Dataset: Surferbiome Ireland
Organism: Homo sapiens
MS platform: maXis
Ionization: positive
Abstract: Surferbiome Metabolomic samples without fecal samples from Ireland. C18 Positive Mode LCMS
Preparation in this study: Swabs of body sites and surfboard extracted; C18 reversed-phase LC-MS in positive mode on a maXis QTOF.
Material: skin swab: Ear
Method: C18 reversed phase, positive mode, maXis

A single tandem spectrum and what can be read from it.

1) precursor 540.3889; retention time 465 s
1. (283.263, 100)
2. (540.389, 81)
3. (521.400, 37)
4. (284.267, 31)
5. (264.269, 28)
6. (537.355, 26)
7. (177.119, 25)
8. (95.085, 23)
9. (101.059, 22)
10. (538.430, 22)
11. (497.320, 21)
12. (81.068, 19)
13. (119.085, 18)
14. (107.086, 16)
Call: By mass alone: 119.085 C9H11+, 107.086 C8H11+, 95.085 C7H11+.
